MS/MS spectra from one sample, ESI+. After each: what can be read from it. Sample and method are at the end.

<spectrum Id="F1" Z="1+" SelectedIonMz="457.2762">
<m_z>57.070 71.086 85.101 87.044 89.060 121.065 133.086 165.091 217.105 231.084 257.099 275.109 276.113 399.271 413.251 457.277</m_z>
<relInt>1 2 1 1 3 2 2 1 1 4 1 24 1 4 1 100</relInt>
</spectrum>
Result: Likely CCCCCCCCCCCC(=O)OCCOCCOCCOCCOCC(=O)O or a close isomer (C22H42O8, [M+Na]+). Likely class: Carboxylic acids and derivatives. RT = 397 s.
Possible structures for C22H42O8 [M+Na]+ (probability): CCCCCCCCCCCC(=O)OCCOCCOCCOCCOCC(=O)O: 71% | none of these: 29%
Peak assignments: 457.277 precursor | 399.271 C20H40NaO6+ | 275.109 C10H20NaO7+ | 231.084 C8H16NaO6+ | 217.105 C8H18NaO5+ | 121.065 C8H9O+ | 89.060 C4H9O2+ | 85.101 C6H13+ | 71.086 C5H11+ | 57.070 C4H9+

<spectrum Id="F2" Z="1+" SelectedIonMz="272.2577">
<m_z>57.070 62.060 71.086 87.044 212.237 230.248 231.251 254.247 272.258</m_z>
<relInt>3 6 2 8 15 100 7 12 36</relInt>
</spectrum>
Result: Tentatively N-dodecyl-N-(2-hydroxyethyl)acetamide, CCCCCCCCCCCCN(CCO)C(C)=O or a related isomer (C16H33NO2, [M+H]+). Likely class: Carboxylic acids and derivatives. RT = 382 s.
Possible structures for C16H33NO2 [M+H]+ (probability): N-dodecyl-N-(2-hydroxyethyl)acetamide, CCCCCCCCCCCCN(CCO)C(C)=O: 69% | none of these: 31%
Peak assignments: 272.258 precursor | 254.247 C16H32NO+ | 230.248 C14H32NO+ | 212.237 C14H30N+ | 87.044 C4H7O2+ | 62.060 C2H8NO+

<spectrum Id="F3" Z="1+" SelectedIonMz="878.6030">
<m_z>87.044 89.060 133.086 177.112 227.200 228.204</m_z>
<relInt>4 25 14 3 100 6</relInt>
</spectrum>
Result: Likely CCCCCCCCCCCC(=O)OCCOCCOCCOCCOCCOCCOCCOCCOCCOCCOCCOCCOCCOCCOCCO or a close isomer (C42H84O17, [M+NH4]+). RT = 390 s.
Possible structures for C42H84O17 [M+NH4]+ (probability): CCCCCCCCCCCC(=O)OCCOCCOCCOCCOCCOCCOCCOCCOCCOCCOCCOCCOCCOCCOCCO: 75% | none of these: 25%
Peak assignments: 227.200 C14H27O2+ | 89.060 C4H9O2+ | 87.044 C4H7O2+

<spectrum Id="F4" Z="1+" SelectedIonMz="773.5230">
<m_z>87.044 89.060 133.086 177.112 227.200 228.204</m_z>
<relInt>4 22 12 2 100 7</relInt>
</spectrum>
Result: Likely CCCCCCCCCCCC(=O)OCCOCCOCCOCCOCCOCCOCCOCCOCCOCCOCCOCCOCCO or a close isomer (C38H76O15, [M+H]+). Likely class: Fatty Acyls. RT = 392 s.
Possible structures for C38H76O15 [M+H]+ (probability): CCCCCCCCCCCC(=O)OCCOCCOCCOCCOCCOCCOCCOCCOCCOCCOCCOCCOCCO: 73% | none of these: 27%
Peak assignments: 227.200 C14H27O2+ | 89.060 C4H9O2+ | 87.044 C4H7O2+

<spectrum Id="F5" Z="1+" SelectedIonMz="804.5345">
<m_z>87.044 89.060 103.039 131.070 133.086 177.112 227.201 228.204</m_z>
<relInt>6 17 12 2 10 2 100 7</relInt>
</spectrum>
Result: Tentatively CCCCCCCCCCCC(=O)OCCOCCOCCOCCOCCOCCOCCOCCOCCOCCOCCOCCOCC(=O)O or a related isomer (C38H74O16, [M+NH4]+). Likely class: Carboxylic acids and derivatives. RT = 394 s.
Possible structures for C38H74O16 [M+NH4]+ (probability): CCCCCCCCCCCC(=O)OCCOCCOCCOCCOCCOCCOCCOCCOCCOCCOCCOCCOCC(=O)O: 64% | none of these: 36%
Peak assignments: 227.201 C14H27O2+ | 103.039 C4H7O3+ | 89.060 C4H9O2+ | 87.044 C4H7O2+

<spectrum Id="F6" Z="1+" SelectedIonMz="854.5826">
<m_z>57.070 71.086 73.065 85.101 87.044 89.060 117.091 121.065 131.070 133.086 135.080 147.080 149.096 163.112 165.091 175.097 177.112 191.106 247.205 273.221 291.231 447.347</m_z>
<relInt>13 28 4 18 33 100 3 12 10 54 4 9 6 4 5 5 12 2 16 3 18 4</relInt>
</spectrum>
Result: Tentatively CCCCCCCCCc1ccc(OCCOCCOCCOCCOCCOCCOCCOCCOCCOCCOCCOCCOCCOCCO)cc1 or a related isomer (C43H80O15, [M+NH4]+). Likely class: Phenol ethers. RT = 398 s.
Possible structures for C43H80O15 [M+NH4]+ (probability): CCCCCCCCCc1ccc(OCCOCCOCCOCCOCCOCCOCCOCCOCCOCCOCCOCCOCCOCCO)cc1: 33% | CCC(C)CCC(CC)c1ccc(OCCOCCOCCOCCOCCOCCOCCOCCOCCOCCOCCOCCOCCOCCO)cc1: 6% | CCCCCCC(C)(C)c1ccc(OCCOCCOCCOCCOCCOCCOCCOCCOCCOCCOCCOCCOCCOCCO)cc1: 4% | none of these: 57%
Peak assignments: 291.231 C19H31O2+ | 247.205 C17H27O+ | 177.112 C8H17O4+ | 175.097 C8H15O4+ | 165.091 C10H13O2+ | 163.112 C11H15O+ | 149.096 C10H13O+ | 147.080 C10H11O+ | 131.070 C6H11O3+ | 121.065 C8H9O+ | 89.060 C4H9O2+ | 87.044 C4H7O2+ | 85.101 C6H13+ | 71.086 C5H11+ | 57.070 C4H9+

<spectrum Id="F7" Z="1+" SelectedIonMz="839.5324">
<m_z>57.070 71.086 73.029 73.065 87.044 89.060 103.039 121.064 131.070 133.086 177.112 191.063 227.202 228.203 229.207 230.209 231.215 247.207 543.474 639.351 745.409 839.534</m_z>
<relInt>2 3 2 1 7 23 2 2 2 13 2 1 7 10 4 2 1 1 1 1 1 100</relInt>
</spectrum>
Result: Ion formula probably C40H80NaO16+. RT = 390 s.
Possible structures for C40H80O16 [M+Na]+ (probability): CCCCCCCCCCCC(=O)OCCOCCOCCOCCOCCOCCOCCOCCOCCOCCOCCOCCOCCOCCO: 49% | none of these: 51%
Peak assignments: 839.534 precursor | 177.112 C8H17O4+ | 131.070 C6H11O3+ | 121.064 C8H9O+ | 103.039 C4H7O3+ | 89.060 C4H9O2+ | 87.044 C4H7O2+ | 73.065 C4H9O+ | 73.029 C3H5O2+ | 71.086 C5H11+ | 57.070 C4H9+

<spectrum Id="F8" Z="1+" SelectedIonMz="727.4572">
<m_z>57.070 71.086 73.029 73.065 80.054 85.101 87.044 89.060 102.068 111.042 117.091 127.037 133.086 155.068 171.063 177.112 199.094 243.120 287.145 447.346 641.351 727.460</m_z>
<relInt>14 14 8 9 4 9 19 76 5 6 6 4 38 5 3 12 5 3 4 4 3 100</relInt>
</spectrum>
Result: Ion C37H68NaO12+, likely [M+Na]+ of C37H68O12; structure open. RT = 398 s.
Possible structures for C37H68O12 [M+Na]+ (probability): CCCCCCC(C)(C)c1ccc(OCCOCCOCCOCCOCCOCCOCCOCCOCCOCCOCCO)cc1: 14% | CCCCCCCCCc1ccc(OCCOCCOCCOCCOCCOCCOCCOCCOCCOCCOCCO)cc1: 6% | none of these: 80%
Peak assignments: 727.460 precursor | 641.351 C31H54NaO12+ | 287.145 C12H24NaO6+ | 243.120 C10H20NaO5+ | 199.094 C8H16NaO4+ | 177.112 C8H17O4+ | 171.063 C6H12NaO4+ | 155.068 C6H12NaO3+ | 127.037 C4H8NaO3+ | 117.091 C6H13O2+ | 111.042 C4H8NaO2+ | 89.060 C4H9O2+ | 87.044 C4H7O2+ | 85.101 C6H13+ | 73.065 C4H9O+ | 73.029 C3H5O2+ | 71.086 C5H11+ | 57.070 C4H9+

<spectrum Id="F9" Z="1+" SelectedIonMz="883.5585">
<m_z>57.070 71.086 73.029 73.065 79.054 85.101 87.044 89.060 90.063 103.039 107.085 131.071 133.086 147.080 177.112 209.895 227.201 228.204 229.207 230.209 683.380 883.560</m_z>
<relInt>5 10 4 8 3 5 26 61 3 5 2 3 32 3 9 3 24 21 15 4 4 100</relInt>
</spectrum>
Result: Tentatively CCCCCCCCCCCC(=O)OCCOCCOCCOCCOCCOCCOCCOCCOCCOCCOCCOCCOCCOCCOCCO or a related isomer (C42H84O17, [M+Na]+). RT = 390 s.
Possible structures for C42H84O17 [M+Na]+ (probability): CCCCCCCCCCCC(=O)OCCOCCOCCOCCOCCOCCOCCOCCOCCOCCOCCOCCOCCOCCOCCO: 69% | none of these: 31%
Peak assignments: 883.560 precursor | 683.380 C30H60NaO15+ | 227.201 C14H27O2+ | 177.112 C8H17O4+ | 147.080 C10H11O+ | 131.071 C6H11O3+ | 103.039 C4H7O3+ | 89.060 C4H9O2+ | 87.044 C4H7O2+ | 85.101 C6H13+ | 79.054 C6H7+ | 73.065 C4H9O+ | 73.029 C3H5O2+ | 71.086 C5H11+ | 57.070 C4H9+

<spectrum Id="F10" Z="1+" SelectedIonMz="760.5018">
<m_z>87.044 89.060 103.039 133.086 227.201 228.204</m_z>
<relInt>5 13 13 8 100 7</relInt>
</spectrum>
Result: Tentatively CCCCCCCCCCCC(=O)OCCOCCOCCOCCOCCOCCOCCOCCOCCOCCOCCOCC(=O)O or a related isomer (C36H70O15, [M+NH4]+). Likely class: Carboxylic acids and derivatives. RT = 394 s.
Possible structures for C36H70O15 [M+NH4]+ (probability): CCCCCCCCCCCC(=O)OCCOCCOCCOCCOCCOCCOCCOCCOCCOCCOCCOCC(=O)O: 67% | none of these: 33%
Peak assignments: 227.201 C14H27O2+ | 103.039 C4H7O3+ | 89.060 C4H9O2+ | 87.044 C4H7O2+

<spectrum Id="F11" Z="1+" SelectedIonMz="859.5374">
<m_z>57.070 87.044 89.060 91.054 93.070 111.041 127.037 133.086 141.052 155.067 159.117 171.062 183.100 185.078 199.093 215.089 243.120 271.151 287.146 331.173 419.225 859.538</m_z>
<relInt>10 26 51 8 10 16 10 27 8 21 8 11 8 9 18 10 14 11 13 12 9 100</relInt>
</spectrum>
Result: Ion C43H80NaO15+, likely [M+Na]+ of C43H80O15; structure open. RT = 398 s.
Possible structures for C43H80O15 [M+Na]+ (probability): CCCCCCCCCc1ccc(OCCOCCOCCOCCOCCOCCOCCOCCOCCOCCOCCOCCOCCOCCO)cc1: 23% | none of these: 77%
Peak assignments: 859.538 precursor | 419.225 C18H36NaO9+ | 331.173 C14H28NaO7+ | 287.146 C12H24NaO6+ | 271.151 C12H24NaO5+ | 243.120 C10H20NaO5+ | 215.089 C8H16NaO5+ | 199.093 C8H16NaO4+ | 185.078 C7H14NaO4+ | 183.100 C8H16NaO3+ | 171.062 C6H12NaO4+ | 159.117 C12H15+ | 155.067 C6H12NaO3+ | 141.052 C5H10NaO3+ | 127.037 C4H8NaO3+ | 111.041 C4H8NaO2+ | 93.070 C7H9+ | 91.054 C7H7+ | 89.060 C4H9O2+ | 87.044 C4H7O2+ | 57.070 C4H9+

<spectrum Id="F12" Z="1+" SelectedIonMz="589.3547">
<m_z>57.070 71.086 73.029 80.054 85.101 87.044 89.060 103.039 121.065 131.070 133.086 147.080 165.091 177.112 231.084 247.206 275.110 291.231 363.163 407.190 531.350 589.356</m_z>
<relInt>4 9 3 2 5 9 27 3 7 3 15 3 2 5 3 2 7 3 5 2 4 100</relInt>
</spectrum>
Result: Ion C28H54NaO11+, likely [M+Na]+ of C28H54O11; structure open. RT = 396 s.
Possible structures for C28H54O11 [M+Na]+ (probability): CCCCCCCCCCCC(=O)OCCOCCOCCOCCOCCOCCOCCOCC(=O)O: 22% | none of these: 78%
Peak assignments: 589.356 precursor | 531.350 C26H52NaO9+ | 363.163 C14H28NaO9+ | 291.231 C19H31O2+ | 275.110 C10H20NaO7+ | 247.206 C17H27O+ | 231.084 C8H16NaO6+ | 177.112 C8H17O4+ | 165.091 C10H13O2+ | 147.080 C10H11O+ | 131.070 C6H11O3+ | 121.065 C8H9O+ | 103.039 C4H7O3+ | 89.060 C4H9O2+ | 87.044 C4H7O2+ | 85.101 C6H13+ | 73.029 C3H5O2+ | 71.086 C5H11+ | 57.070 C4H9+

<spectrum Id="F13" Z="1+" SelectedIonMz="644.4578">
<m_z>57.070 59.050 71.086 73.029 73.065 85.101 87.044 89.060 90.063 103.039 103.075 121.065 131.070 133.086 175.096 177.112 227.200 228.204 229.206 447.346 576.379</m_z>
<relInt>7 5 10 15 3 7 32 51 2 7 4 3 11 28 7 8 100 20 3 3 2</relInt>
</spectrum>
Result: Ion C31H66NO12+, likely [M+NH4]+ of C31H62O12; structure open. This scan alone may not settle the call. RT = 395 s.
Possible structures for C31H62O12 [M+NH4]+ (probability): CCCCCCCCCCCC(=O)OCCOCCOCCOCCOCCOCCOCCOCCOCC(O)CO: 15% | CCCCCCCCCCCC(=O)OCCOCCOCCOCCOCC(O)COCCOCCOCCOCCO (in silico): 4% | CCCCCCCCCCCC(=O)OCCOCC(O)COCCOCCOCCOCCOCCOCCOCCO (in silico): 3% | none of these: 78%
Peak assignments: 227.200 C14H27O2+ | 177.112 C8H17O4+ | 175.096 C8H15O4+ | 131.070 C6H11O3+ | 103.075 C5H11O2+ | 103.039 C4H7O3+ | 89.060 C4H9O2+ | 87.044 C4H7O2+ | 85.101 C6H13+ | 73.029 C3H5O2+ | 71.086 C5H11+ | 59.050 C3H7O+ | 57.070 C4H9+

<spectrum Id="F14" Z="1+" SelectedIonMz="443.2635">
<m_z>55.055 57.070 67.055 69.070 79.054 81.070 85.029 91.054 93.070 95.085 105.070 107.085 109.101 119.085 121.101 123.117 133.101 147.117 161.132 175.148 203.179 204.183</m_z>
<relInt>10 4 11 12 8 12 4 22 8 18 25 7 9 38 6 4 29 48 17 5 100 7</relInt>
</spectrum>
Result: Ion C23H39O8+, likely [M+H]+ of C23H38O8; structure open. RT = 381 s.
Possible structures for C23H38O8 [M+H]+ (probability): Cochliobolin E, CC(=O)OCC1C2C(COC3OC(CO)C(O)C(O)C3O)=C(C)C1(C)CCC2C(C)C: 20% | none of these: 80%
Peak assignments: 203.179 C15H23+ | 175.148 C13H19+ | 161.132 C12H17+ | 147.117 C11H15+ | 123.117 C9H15+ | 121.101 C9H13+ | 119.085 C9H11+ | 109.101 C8H13+ | 107.085 C8H11+ | 105.070 C8H9+ | 95.085 C7H11+ | 93.070 C7H9+ | 91.054 C7H7+ | 85.029 C4H5O2+ | 81.070 C6H9+ | 79.054 C6H7+ | 69.070 C5H9+ | 67.055 C5H7+ | 55.055 C4H7+

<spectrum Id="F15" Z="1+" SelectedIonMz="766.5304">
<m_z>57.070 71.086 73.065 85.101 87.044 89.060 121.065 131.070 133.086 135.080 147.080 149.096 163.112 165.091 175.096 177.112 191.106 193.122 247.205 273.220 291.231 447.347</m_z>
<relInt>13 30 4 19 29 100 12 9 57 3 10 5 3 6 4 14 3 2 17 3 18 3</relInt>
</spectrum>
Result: Tentatively CCCCCCCCCc1ccc(OCCOCCOCCOCCOCCOCCOCCOCCOCCOCCOCCOCCO)cc1 or a related isomer (C39H72O13, [M+NH4]+). RT = 399 s.
Possible structures for C39H72O13 [M+NH4]+ (probability): CCCCCCCCCc1ccc(OCCOCCOCCOCCOCCOCCOCCOCCOCCOCCOCCOCCO)cc1: 33% | CCCCCCC(C)(C)c1ccc(OCCOCCOCCOCCOCCOCCOCCOCCOCCOCCOCCOCCO)cc1: 4% | none of these: 63%
Peak assignments: 291.231 C19H31O2+ | 247.205 C17H27O+ | 177.112 C8H17O4+ | 175.096 C8H15O4+ | 165.091 C10H13O2+ | 149.096 C10H13O+ | 147.080 C10H11O+ | 131.070 C6H11O3+ | 121.065 C8H9O+ | 89.060 C4H9O2+ | 87.044 C4H7O2+ | 85.101 C6H13+ | 71.086 C5H11+ | 57.070 C4H9+

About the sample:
Sample origin: Homo sapiens
Instrument: Q Exactive
Study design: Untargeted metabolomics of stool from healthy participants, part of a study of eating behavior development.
Extract: ethanol-water (9:1)
Clinical group: healthy
Material: stool
Method: C18 RP-UHPLC, Q Exactive, positive mode
Dataset: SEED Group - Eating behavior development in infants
